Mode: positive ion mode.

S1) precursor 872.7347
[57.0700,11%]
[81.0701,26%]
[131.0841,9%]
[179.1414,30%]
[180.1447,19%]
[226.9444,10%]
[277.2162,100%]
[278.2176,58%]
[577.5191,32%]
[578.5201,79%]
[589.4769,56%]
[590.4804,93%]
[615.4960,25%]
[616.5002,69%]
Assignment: Fragments with one fitting formula: 81.0701 C6H9+, 57.0700 C4H9+. No confident formula. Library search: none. tR 2854 s.

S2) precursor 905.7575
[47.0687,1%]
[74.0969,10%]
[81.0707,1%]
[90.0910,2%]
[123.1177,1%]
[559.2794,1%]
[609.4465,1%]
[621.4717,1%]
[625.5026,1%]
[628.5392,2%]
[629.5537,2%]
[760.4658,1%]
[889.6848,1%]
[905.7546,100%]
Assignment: Best ion formula, uncertain: C59H101O6+. tR 2910 s.

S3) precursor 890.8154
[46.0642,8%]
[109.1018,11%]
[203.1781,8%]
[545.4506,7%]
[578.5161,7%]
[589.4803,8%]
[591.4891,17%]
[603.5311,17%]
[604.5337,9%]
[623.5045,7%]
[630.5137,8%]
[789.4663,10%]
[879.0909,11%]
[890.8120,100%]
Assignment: Best ion formula, uncertain: C56H108NO6+. tR 3085 s.

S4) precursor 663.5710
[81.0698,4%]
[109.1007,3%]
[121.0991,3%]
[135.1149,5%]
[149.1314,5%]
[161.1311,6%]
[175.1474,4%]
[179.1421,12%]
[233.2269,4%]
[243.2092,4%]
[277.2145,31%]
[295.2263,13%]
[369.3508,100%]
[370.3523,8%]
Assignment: C45H75O3+; most likely C45H74O3 as [M+H]+. No structure assigned. Class: Steroids and steroid derivatives. tR 2885 s.
Chance of each structure for C45H74O3 [M+H]+: CCCCCc1oc(CCCCCCC(=O)OC2CCC3(C)C(=CCC4C3CCC3(C)C(C(C)CCCC(C)C)CCC43)C2)c(C)c1C, p=14%; not listed, p=86%
Assigned peaks: 369.3508 C27H45+; 295.2263 C18H31O3+; 277.2145 C18H29O2+; 179.1421 C12H19O+; 175.1474 C13H19+; 149.1314 C11H17+; 81.0698 C6H9+

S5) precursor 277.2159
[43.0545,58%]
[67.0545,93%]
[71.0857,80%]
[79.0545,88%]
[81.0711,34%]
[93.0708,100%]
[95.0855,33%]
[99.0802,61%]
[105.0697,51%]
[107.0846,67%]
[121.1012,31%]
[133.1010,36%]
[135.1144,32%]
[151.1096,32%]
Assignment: Ion formula C18H29O2+; adduct and structure open. tR 2889 s.
Assigned peaks: 133.1010 C10H13+; 121.1012 C9H13+; 107.0846 C8H11+; 105.0697 C8H9+; 99.0802 C6H11O+; 95.0855 C7H11+; 79.0545 C6H7+; 71.0857 C5H11+; 67.0545 C5H7+; 43.0545 C3H7+

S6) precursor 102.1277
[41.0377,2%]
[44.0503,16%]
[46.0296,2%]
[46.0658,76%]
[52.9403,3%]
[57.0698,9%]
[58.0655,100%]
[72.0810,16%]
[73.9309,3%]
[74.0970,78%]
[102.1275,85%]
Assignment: [M+H]+ of C6H15N, probably Triethylamine, CCN(CC)CC. tR 3114 s.
Chance of each structure for C6H15N [M+H]+: Triethylamine, CCN(CC)CC, p=80%; not listed, p=20%
Assigned peaks: 102.1275 precursor; 74.0970 C4H12N+ (loss of C2H4); 72.0810 C4H10N+ (loss of C2H6); 58.0655 C3H8N+ (loss of C3H8); 57.0698 C4H9+ (loss of C2H7N); 46.0658 C2H8N+ (loss of C4H8); 44.0503 C2H6N+ (loss of C4H10)

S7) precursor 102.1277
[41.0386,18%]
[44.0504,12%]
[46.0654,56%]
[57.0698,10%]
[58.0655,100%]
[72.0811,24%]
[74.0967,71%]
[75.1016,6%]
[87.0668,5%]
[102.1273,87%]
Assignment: [M+H]+ of C6H15N, probably Triethylamine, CCN(CC)CC. tR 3048 s.
Chance of each structure for C6H15N [M+H]+: Triethylamine, CCN(CC)CC, p=80%; not listed, p=20%
Assigned peaks: 102.1273 precursor; 74.0967 C4H12N+ (loss of C2H4); 72.0811 C4H10N+ (loss of C2H6); 58.0655 C3H8N+ (loss of C3H8); 57.0698 C4H9+ (loss of C2H7N); 46.0654 C2H8N+ (loss of C4H8); 44.0504 C2H6N+ (loss of C4H10); 41.0386 C3H5+ (loss of C3H11N)

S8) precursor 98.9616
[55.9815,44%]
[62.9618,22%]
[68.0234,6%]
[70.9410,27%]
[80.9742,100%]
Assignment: Reads as inorganic or metal-containing ion. tR 3046 s.

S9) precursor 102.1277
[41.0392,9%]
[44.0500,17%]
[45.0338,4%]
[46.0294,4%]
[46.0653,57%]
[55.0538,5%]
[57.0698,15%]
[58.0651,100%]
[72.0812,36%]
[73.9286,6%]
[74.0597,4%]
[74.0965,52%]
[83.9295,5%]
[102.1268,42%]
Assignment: [M+H]+ of C6H15N, probably Triethylamine, CCN(CC)CC. tR 2881 s.
Chance of each structure for C6H15N [M+H]+: Triethylamine, CCN(CC)CC, p=80%; not listed, p=20%
Assigned peaks: 102.1268 precursor; 74.0965 C4H12N+ (loss of C2H4); 72.0812 C4H10N+ (loss of C2H6); 58.0651 C3H8N+ (loss of C3H8); 57.0698 C4H9+ (loss of C2H7N); 55.0538 C4H7+ (loss of C2H9N); 46.0653 C2H8N+ (loss of C4H8); 44.0500 C2H6N+ (loss of C4H10); 41.0392 C3H5+ (loss of C3H11N)

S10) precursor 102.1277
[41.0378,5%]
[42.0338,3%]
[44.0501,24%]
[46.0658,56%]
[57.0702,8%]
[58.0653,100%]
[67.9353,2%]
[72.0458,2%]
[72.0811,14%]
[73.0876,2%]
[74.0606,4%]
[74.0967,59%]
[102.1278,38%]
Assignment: [M+H]+ of C6H15N, probably Triethylamine, CCN(CC)CC. tR 2978 s.
Chance of each structure for C6H15N [M+H]+: Triethylamine, CCN(CC)CC, p=80%; not listed, p=20%
Assigned peaks: 102.1278 precursor; 74.0967 C4H12N+ (loss of C2H4); 72.0811 C4H10N+ (loss of C2H6); 58.0653 C3H8N+ (loss of C3H8); 57.0702 C4H9+ (loss of C2H7N); 46.0658 C2H8N+ (loss of C4H8); 44.0501 C2H6N+ (loss of C4H10); 41.0378 C3H5+ (loss of C3H11N)

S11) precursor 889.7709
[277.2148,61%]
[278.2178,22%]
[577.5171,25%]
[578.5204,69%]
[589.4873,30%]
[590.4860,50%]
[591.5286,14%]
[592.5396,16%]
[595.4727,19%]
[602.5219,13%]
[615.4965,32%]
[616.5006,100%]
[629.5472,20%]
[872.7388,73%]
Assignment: Losses from the precursor: NH3 to 872.7388. No confident formula. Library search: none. tR 2871 s.

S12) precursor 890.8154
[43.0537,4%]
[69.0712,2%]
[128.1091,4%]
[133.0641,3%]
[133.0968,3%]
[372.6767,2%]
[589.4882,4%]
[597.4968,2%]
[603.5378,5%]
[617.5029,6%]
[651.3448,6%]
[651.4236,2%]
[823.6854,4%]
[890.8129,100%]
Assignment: Best ion formula, uncertain: C56H108NO6+. tR 3131 s.

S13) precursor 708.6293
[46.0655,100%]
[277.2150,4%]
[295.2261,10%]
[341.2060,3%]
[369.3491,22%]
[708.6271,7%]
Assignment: Candidate ion formulas, none certain: C47H82NO3+, score 0.80. Under C47H82NO3+: fragments: 369.3491 C27H45+, 295.2261 C18H31O3+, 277.2150 C18H29O2+. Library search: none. tR 2848 s.

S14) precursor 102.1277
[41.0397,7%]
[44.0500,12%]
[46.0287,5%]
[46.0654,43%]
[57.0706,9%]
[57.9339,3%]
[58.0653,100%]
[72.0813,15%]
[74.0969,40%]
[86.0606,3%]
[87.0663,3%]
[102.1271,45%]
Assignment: [M+H]+ of C6H15N, probably Triethylamine, CCN(CC)CC. tR 3014 s.
Chance of each structure for C6H15N [M+H]+: Triethylamine, CCN(CC)CC, p=80%; not listed, p=20%
Assigned peaks: 102.1271 precursor; 74.0969 C4H12N+ (loss of C2H4); 72.0813 C4H10N+ (loss of C2H6); 58.0653 C3H8N+ (loss of C3H8); 57.0706 C4H9+ (loss of C2H7N); 46.0654 C2H8N+ (loss of C4H8); 44.0500 C2H6N+ (loss of C4H10)

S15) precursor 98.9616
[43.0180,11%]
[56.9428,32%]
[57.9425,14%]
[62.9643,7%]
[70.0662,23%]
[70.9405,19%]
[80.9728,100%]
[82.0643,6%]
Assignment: Reads as inorganic or metal-containing ion. tR 3090 s.

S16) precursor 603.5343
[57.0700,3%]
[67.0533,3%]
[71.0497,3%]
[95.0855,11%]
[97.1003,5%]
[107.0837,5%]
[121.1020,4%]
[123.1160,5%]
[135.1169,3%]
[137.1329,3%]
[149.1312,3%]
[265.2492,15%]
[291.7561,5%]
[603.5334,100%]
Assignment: Best ion formula, uncertain: C39H71O4+. tR 3118 s.
Assigned peaks: 603.5334 precursor; 149.1312 C11H17+; 137.1329 C10H17+; 135.1169 C10H15+; 123.1160 C9H15+; 97.1003 C7H13+; 95.0855 C7H11+; 71.0497 C4H7O+; 67.0533 C5H7+; 57.0700 C4H9+

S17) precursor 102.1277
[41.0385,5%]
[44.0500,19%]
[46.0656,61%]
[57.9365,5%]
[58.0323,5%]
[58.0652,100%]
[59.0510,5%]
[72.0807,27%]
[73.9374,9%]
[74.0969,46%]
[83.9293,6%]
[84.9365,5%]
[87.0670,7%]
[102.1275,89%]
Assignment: [M+H]+ of C6H15N, probably Triethylamine, CCN(CC)CC. tR 2845 s.
Chance of each structure for C6H15N [M+H]+: Triethylamine, CCN(CC)CC, p=80%; not listed, p=20%
Assigned peaks: 102.1275 precursor; 74.0969 C4H12N+ (loss of C2H4); 72.0807 C4H10N+ (loss of C2H6); 58.0652 C3H8N+ (loss of C3H8); 46.0656 C2H8N+ (loss of C4H8); 44.0500 C2H6N+ (loss of C4H10); 41.0385 C3H5+ (loss of C3H11N)

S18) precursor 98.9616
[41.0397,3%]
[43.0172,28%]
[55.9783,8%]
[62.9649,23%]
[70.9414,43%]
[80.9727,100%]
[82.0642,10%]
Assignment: Reads as inorganic or metal-containing ion. tR 3160 s.

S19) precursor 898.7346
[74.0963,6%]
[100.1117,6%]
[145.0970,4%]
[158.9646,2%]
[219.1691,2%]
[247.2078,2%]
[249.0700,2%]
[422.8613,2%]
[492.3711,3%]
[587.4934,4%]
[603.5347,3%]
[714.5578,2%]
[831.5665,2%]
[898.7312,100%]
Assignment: Fragments with one fitting formula: 100.1117 C6H14N+, 74.0963 C4H12N+. No confident formula. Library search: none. tR 3079 s.

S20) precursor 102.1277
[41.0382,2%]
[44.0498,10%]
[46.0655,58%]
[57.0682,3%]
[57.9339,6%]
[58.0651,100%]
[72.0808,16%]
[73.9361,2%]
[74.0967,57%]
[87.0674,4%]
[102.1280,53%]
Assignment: [M+H]+ of C6H15N, probably Triethylamine, CCN(CC)CC. tR 3148 s.
Chance of each structure for C6H15N [M+H]+: Triethylamine, CCN(CC)CC, p=80%; not listed, p=20%
Assigned peaks: 102.1280 precursor; 74.0967 C4H12N+ (loss of C2H4); 72.0808 C4H10N+ (loss of C2H6); 58.0651 C3H8N+ (loss of C3H8); 46.0655 C2H8N+ (loss of C4H8); 44.0498 C2H6N+ (loss of C4H10)

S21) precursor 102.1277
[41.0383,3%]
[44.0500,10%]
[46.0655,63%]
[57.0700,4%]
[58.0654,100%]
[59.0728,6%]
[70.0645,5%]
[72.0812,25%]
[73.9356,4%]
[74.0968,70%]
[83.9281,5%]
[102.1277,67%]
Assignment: [M+H]+ of C6H15N, probably Triethylamine, CCN(CC)CC. Class: Organonitrogen compounds. tR 2947 s.
Chance of each structure for C6H15N [M+H]+: Triethylamine, CCN(CC)CC, p=80%; not listed, p=20%
Assigned peaks: 102.1277 precursor; 74.0968 C4H12N+ (loss of C2H4); 72.0812 C4H10N+ (loss of C2H6); 58.0654 C3H8N+ (loss of C3H8); 46.0655 C2H8N+ (loss of C4H8); 44.0500 C2H6N+ (loss of C4H10)

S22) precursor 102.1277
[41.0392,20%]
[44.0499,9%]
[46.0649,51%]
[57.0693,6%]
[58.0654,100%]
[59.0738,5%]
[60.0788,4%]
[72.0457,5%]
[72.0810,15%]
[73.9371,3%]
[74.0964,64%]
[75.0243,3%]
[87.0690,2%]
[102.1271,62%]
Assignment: [M+H]+ of C6H15N, probably Triethylamine, CCN(CC)CC. tR 3080 s.
Chance of each structure for C6H15N [M+H]+: Triethylamine, CCN(CC)CC, p=80%; not listed, p=20%
Assigned peaks: 102.1271 precursor; 74.0964 C4H12N+ (loss of C2H4); 72.0810 C4H10N+ (loss of C2H6); 58.0654 C3H8N+ (loss of C3H8); 57.0693 C4H9+ (loss of C2H7N); 46.0649 C2H8N+ (loss of C4H8); 44.0499 C2H6N+ (loss of C4H10); 41.0392 C3H5+ (loss of C3H11N)

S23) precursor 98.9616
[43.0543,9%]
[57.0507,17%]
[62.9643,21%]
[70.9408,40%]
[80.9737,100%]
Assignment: Reads as inorganic or metal-containing ion. tR 2899 s.

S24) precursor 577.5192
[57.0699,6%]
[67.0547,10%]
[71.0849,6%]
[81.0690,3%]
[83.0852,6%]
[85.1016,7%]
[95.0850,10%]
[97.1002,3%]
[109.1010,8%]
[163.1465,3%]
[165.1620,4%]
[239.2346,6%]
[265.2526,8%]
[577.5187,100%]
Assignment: Ion formula C37H69O4+; adduct and structure open. This scan alone may not settle the call. tR 3131 s.
Assigned peaks: 577.5187 precursor; 265.2526 C18H33O+; 109.1010 C8H13+; 97.1002 C7H13+; 95.0850 C7H11+; 85.1016 C6H13+; 83.0852 C6H11+; 81.0690 C6H9+; 71.0849 C5H11+; 67.0547 C5H7+; 57.0699 C4H9+

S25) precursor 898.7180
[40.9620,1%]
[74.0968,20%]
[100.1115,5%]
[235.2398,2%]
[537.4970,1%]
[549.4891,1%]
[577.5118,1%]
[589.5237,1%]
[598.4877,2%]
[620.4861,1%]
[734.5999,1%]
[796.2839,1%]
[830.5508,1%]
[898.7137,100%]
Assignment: Fragments with one fitting formula: 100.1115 C6H14N+, 74.0968 C4H12N+. No confident formula. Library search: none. tR 3152 s.

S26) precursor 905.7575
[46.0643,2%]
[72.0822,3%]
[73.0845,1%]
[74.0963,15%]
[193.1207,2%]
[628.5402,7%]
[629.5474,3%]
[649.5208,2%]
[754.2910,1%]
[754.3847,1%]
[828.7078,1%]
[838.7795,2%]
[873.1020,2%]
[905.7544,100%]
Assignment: Fragments with one fitting formula: 74.0963 C4H12N+, 46.0643 C2H8N+. No confident formula. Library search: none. tR 2872 s.

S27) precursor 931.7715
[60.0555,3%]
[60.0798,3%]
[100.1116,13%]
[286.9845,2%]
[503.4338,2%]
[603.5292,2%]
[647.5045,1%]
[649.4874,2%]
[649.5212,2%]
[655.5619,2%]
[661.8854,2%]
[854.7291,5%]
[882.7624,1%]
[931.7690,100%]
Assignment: Best ion formula, uncertain: C56H103N2O8+. tR 2922 s.
Assigned peaks: 931.7690 precursor; 649.4874 C38H67NO7+•; 603.5292 C34H71N2O6+; 503.4338 C35H55N2+; 100.1116 C6H14N+; 60.0798 C3H10N+

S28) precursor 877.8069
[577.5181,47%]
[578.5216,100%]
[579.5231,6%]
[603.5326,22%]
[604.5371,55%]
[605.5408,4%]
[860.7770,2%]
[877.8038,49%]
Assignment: Best ion formula, uncertain: C55H106NO6+. What was isolated is the M+1 isotope of that ion. tR 3158 s.

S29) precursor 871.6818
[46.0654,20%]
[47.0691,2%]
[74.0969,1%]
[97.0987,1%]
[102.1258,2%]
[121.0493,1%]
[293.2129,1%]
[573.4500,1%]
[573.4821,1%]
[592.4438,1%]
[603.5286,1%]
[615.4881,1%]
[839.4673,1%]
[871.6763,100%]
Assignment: Fragments with one fitting formula: 74.0969 C4H12N+, 46.0654 C2H8N+. No confident formula. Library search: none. tR 3094 s.

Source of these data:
Species: Homo sapiens
Mass spectrometer: 6545 Q-TOF LC/MS
Study: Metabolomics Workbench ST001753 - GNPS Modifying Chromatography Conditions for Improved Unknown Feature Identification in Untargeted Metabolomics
